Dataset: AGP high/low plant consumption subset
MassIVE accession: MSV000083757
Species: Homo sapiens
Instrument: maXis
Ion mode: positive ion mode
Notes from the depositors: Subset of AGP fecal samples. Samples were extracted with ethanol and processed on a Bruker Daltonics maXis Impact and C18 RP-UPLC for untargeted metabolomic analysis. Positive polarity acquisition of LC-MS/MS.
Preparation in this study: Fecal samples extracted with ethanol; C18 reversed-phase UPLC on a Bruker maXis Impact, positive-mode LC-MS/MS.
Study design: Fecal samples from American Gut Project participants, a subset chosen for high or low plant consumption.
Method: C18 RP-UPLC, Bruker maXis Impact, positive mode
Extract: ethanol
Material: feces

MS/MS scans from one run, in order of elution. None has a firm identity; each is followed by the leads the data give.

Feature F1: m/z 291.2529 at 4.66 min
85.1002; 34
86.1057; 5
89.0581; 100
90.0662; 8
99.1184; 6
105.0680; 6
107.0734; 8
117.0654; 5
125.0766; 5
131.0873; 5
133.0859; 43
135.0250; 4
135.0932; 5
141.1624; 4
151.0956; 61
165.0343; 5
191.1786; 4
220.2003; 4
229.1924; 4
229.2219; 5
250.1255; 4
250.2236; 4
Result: Likely formula C16H34O4 ([M+H]+, ion C16H35O4+). Likely class: Organooxygen compounds. A better scan would help confirm this.
Possible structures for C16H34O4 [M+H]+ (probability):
  2-[2-(2-decoxyethoxy)ethoxy]ethanol, CCCCCCCCCCOCCOCCOCCO 34%
  2-[2-[2-(3-methylnonoxy)ethoxy]ethoxy]ethanol, CCCCCCC(C)CCOCCOCCOCCO 4%
  not listed 62%
Assigned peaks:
  85.1002: C6H13+
  141.1624: C10H21+
  151.0956: C6H15O4+
  191.1786: C14H23+

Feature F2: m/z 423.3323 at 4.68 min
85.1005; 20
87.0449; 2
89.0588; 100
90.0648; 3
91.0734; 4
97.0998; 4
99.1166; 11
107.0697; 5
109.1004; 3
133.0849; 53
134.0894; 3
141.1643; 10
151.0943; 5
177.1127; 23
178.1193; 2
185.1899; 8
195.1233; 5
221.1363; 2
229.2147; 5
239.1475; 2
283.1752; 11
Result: [M+H]+ of C22H46O7; a weak lead is CCCCCCCCCCOCCOCCOCCOCCOCCOCCO or something close to it. Likely class: Organooxygen compounds.
Possible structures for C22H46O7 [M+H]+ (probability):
  CCCCCCCCCCOCCOCCOCCOCCOCCOCCO 61%
  CCCCCC(CCC)COCCOCCOCCOCCOCCOCCO 5%
  not listed 34%
Assigned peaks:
  85.1005: C6H13+
  89.0588: C4H9O2+
  99.1166: C7H15+
  107.0697: C4H11O3+
  133.0849: C6H13O3+
  229.2147: C14H29O2+

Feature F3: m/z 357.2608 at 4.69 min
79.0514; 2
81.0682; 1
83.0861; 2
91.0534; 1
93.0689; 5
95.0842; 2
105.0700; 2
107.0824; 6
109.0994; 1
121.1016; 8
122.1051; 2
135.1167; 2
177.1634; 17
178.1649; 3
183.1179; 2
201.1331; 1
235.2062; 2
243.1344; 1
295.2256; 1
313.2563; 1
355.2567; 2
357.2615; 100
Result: By mass alone: 93.0689 C7H9+, 91.0534 C7H7+.

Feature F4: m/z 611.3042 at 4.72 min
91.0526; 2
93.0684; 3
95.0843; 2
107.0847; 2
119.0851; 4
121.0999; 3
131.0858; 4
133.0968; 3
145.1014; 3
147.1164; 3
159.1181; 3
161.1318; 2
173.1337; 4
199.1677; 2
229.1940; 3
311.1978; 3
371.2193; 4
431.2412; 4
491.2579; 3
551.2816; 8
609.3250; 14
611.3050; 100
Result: Precursor loses C2H4O2 to 551.2816. By mass alone: 161.1318 C12H17+, 147.1164 C11H15+, 133.0968 C5H13N2O2+, 119.0851 C9H11+, 107.0847 C8H11+.

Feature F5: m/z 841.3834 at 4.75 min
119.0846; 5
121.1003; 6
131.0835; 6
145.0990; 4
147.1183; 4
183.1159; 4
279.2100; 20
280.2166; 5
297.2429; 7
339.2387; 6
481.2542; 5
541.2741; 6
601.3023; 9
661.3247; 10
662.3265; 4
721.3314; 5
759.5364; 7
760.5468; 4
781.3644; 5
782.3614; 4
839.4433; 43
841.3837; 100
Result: By mass alone: 121.1003 C9H13+, 119.0846 C9H11+.

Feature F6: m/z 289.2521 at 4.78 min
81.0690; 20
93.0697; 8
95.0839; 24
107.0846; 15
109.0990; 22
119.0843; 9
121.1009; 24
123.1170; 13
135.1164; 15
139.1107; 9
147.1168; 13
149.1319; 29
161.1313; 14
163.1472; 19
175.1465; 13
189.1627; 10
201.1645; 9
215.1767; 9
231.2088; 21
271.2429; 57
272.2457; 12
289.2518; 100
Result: Likely formula C20H32O ([M+H]+, ion C20H33O+).
Assigned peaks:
  81.0690: C6H9+
  93.0697: C7H9+
  107.0846: C8H11+
  119.0843: C9H11+
  121.1009: C9H13+
  123.1170: C9H15+
  135.1164: C10H15+
  139.1107: C9H15O+
  147.1168: C11H15+
  149.1319: C11H17+
  161.1313: C12H17+
  163.1472: C12H19+
  175.1465: C13H19+
  189.1627: C14H21+
  231.2088: C17H27+ (C3H6O lost)
  289.2518: C20H33O+ precursor

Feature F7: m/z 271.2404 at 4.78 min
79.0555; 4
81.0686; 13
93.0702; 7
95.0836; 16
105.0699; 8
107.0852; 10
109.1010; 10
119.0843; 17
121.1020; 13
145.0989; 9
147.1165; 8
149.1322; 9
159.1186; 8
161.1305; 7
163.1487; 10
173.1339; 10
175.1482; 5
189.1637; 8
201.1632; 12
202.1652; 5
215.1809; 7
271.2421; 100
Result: By mass alone: 119.0843 C9H11+, 107.0852 C8H11+.

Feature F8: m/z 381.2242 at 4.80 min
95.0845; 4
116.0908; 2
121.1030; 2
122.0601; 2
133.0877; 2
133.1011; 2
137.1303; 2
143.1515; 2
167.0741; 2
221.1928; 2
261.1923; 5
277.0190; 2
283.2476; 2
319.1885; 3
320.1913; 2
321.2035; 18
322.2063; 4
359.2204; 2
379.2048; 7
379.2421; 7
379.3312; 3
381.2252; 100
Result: By mass alone: 95.0845 C7H11+.

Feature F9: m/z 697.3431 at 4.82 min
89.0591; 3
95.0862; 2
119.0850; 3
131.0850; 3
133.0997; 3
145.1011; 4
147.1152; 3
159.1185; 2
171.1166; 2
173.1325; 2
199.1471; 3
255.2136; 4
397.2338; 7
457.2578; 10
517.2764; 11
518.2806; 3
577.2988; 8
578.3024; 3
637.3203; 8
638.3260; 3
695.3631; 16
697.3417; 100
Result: Precursor loses C6H12O6 to 517.2764. By mass alone: 131.0850 C10H11+, 119.0850 C9H11+, 89.0591 C4H9O2+.

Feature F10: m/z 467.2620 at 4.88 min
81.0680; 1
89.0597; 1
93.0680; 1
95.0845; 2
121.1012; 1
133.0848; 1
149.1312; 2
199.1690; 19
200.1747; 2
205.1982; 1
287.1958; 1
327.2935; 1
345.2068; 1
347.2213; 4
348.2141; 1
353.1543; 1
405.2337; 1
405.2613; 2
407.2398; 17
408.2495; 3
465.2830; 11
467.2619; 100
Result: Precursor loses C2H4O2 to 407.2398. By mass alone: 149.1312 C11H17+, 133.0848 C6H13O3+, 95.0845 C7H11+.

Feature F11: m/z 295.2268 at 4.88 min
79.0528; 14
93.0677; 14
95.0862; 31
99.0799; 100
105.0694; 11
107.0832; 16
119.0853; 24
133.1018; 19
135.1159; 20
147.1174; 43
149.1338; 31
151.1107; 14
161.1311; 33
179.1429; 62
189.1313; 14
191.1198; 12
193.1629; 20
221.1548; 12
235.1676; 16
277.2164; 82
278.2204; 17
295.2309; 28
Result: Composition C18H31O3+; not identified further. A better scan would help confirm this.

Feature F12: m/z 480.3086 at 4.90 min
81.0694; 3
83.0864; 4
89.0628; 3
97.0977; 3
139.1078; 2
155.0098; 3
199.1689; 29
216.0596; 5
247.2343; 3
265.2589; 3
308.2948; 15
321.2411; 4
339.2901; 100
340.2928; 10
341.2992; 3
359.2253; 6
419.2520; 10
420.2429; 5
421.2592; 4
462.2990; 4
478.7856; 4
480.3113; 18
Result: Composition C23H47NO7P+; not identified further. A better scan would help confirm this.

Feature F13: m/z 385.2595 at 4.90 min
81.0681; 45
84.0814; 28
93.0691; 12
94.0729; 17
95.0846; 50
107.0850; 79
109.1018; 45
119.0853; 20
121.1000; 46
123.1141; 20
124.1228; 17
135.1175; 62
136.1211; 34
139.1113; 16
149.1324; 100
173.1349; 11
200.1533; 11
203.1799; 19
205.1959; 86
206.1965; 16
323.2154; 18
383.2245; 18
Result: Precursor loses C6H12O6 to 205.1959. By mass alone: 139.1113 C9H15O+, 121.1000 C9H13+, 107.0850 C8H11+, 95.0846 C7H11+, 93.0691 C7H9+.

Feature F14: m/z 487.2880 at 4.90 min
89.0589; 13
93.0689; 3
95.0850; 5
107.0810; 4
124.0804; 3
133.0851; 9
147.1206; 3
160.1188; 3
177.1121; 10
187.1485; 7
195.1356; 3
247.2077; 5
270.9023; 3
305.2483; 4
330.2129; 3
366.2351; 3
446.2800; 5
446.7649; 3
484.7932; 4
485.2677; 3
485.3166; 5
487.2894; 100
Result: By mass alone: 133.0851 C6H13O3+, 107.0810 C3H11N2O2+, 95.0850 C7H11+, 93.0689 C7H9+, 89.0589 C4H9O2+.

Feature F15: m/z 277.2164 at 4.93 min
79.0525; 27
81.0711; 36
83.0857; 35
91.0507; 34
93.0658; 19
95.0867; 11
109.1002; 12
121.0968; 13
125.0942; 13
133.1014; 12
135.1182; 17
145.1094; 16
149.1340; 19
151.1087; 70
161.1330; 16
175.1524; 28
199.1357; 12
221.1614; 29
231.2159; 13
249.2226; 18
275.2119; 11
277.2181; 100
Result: By mass alone: 109.1002 C8H13+.

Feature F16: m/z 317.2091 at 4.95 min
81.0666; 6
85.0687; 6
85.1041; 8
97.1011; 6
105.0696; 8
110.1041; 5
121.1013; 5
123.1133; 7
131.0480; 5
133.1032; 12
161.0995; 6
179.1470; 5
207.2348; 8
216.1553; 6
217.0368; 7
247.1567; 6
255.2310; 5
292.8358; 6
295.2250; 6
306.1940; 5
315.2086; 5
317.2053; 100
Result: Tentative composition C18H30NaO3+. This ion alone may not settle the call.

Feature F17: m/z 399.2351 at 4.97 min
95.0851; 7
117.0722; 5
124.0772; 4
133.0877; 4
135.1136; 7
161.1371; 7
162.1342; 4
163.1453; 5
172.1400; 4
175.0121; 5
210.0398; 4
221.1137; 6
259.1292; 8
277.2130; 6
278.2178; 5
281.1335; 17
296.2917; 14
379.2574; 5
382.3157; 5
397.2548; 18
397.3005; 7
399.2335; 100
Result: By mass alone: 95.0851 C7H11+.

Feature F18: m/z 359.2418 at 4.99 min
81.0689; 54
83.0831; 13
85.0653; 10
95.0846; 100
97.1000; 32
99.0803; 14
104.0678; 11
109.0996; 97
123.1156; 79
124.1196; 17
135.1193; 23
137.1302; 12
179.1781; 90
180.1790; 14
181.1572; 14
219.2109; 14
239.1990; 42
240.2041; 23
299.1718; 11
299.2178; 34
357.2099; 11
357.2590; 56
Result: Likely formula C19H34O6 ([M+H]+, ion C19H35O6+). This ion alone may not settle the call.
Assigned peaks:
  81.0689: C6H9+
  95.0846: C7H11+
  97.1000: C7H13+
  99.0803: C6H11O+
  109.0996: C8H13+
  123.1156: C9H15+
  179.1781: C13H23+
  181.1572: C12H21O+
  239.1990: C15H27O2+

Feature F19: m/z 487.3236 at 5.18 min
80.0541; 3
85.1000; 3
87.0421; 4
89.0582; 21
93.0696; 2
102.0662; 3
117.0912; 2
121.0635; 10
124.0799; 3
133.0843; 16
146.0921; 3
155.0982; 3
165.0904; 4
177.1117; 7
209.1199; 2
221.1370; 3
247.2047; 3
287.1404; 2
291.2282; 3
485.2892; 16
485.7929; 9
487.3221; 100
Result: By mass alone: 165.0904 C10H13O2+, 121.0635 C8H9O+, 93.0696 C7H9+.

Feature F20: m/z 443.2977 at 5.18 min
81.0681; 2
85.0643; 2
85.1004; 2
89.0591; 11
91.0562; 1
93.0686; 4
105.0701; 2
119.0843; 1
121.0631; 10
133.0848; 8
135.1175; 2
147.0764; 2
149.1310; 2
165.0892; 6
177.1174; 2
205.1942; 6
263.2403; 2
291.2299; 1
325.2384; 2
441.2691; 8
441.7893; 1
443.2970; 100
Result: By mass alone: 133.0848 C6H13O3+, 119.0843 C9H11+, 89.0591 C4H9O2+, 85.1004 C6H13+, 85.0643 C5H9O+.

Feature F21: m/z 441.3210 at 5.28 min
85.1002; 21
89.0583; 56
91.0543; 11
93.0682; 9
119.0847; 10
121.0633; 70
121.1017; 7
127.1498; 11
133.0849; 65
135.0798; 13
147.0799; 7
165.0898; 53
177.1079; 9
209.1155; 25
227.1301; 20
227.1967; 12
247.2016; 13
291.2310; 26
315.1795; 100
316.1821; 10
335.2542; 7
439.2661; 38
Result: Composition C25H45O6+; not identified further. Likely class: Benzene and substituted derivatives.
Assigned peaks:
  85.1002: C6H13+
  91.0543: C7H7+
  119.0847: C9H11+
  121.0633: C8H9O+
  135.0798: C9H11O+
  147.0799: C10H11O+
  165.0898: C10H13O2+
  209.1155: C12H17O3+
  291.2310: C19H31O2+

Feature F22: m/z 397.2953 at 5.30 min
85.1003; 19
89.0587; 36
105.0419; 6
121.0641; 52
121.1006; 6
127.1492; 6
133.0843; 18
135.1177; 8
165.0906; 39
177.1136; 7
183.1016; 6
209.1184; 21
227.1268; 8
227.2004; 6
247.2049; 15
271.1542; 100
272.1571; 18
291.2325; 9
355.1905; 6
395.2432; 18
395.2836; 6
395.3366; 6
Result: Tentative composition C23H41O5+. A better scan would help confirm this.
Assigned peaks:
  85.1003: C6H13+
  121.0641: C8H9O+
  121.1006: C9H13+
  165.0906: C10H13O2+
  227.1268: C12H19O4+
  247.2049: C17H27O+
